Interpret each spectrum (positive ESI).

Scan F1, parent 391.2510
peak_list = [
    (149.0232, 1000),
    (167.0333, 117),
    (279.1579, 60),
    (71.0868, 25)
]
Tentative formulas, best first: C20H39O5S+ (score 0.29, explains 77%). tR 17.2 min.

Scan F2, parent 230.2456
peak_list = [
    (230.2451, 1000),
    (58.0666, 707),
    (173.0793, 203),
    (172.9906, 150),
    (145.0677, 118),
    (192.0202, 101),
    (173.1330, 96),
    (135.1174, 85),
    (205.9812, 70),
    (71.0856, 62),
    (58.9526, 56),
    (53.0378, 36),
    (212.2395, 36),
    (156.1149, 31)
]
No confident match or formula. tR 11.6 min.

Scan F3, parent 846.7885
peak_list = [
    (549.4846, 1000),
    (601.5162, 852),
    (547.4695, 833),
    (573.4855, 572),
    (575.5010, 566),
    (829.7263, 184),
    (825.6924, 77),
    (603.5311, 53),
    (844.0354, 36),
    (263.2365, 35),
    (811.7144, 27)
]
Tentative composition C54H104NO5+. tR 10.2 min.
Peaks:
m/z 547.4695 C35H63O4+
m/z 549.4846 C35H65O4+
m/z 575.5010 C37H67O4+
m/z 603.5311 C39H71O4+

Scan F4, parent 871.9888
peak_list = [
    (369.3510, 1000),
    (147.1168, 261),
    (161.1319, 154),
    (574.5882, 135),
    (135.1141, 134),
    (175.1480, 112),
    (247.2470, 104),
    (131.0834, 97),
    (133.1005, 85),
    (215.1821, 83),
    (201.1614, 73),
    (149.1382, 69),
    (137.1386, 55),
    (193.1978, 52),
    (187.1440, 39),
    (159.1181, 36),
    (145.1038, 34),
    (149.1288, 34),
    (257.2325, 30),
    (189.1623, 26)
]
Low-mass fragments fit 161.1319 C12H17+, 147.1168 C11H15+, 133.1005 C10H13+. tR 10.5 min.

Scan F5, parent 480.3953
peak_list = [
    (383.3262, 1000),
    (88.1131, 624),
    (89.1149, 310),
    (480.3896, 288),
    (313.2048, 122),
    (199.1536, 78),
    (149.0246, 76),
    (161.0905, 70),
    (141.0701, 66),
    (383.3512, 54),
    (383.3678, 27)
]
Tentative composition C29H52NO4+. The selected precursor is its M+2 isotope peak. tR 9.6 min.

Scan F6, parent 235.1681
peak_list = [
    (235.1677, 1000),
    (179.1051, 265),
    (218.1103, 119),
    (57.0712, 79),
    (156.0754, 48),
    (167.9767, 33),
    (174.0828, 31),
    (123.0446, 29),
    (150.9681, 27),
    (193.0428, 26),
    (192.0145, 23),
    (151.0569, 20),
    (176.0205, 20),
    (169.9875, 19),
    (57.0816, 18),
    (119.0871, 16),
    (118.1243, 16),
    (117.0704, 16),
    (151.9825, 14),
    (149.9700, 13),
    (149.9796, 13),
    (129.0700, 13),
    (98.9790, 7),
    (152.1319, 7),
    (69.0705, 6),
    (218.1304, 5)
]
Tentative composition C15H23O2+. This spectrum alone may not be enough to confirm it. tR 11.6 min.

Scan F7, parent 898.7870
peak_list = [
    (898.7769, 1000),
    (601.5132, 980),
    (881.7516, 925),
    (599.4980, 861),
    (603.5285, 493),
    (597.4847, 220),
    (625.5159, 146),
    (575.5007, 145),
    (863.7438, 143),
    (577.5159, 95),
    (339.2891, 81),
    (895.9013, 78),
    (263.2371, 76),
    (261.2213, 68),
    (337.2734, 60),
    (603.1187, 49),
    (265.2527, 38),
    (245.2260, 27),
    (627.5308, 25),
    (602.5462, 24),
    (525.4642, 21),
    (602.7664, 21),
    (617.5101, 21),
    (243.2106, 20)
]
Ion formula C57H104NO6+; adduct and structure open. tR 10.3 min.

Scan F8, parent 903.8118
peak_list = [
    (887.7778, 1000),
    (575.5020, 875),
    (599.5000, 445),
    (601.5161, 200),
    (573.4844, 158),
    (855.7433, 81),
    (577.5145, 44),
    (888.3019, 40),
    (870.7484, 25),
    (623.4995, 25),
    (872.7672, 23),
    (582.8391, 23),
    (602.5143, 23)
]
Tentative composition C61H107O4+. Estimated probability 0.51. tR 10.2 min.
Peaks:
m/z 573.4844 C37H65O4+
m/z 575.5020 C37H67O4+
m/z 577.5145 C37H69O4+
m/z 599.5000 C39H67O4+
m/z 601.5161 C39H69O4+

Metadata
Organism: Homo sapiens
Material: plasma
Data set: Metabolomics Workbench ST000668 - GNPS - Diet manipulation on the lipidome
MassIVE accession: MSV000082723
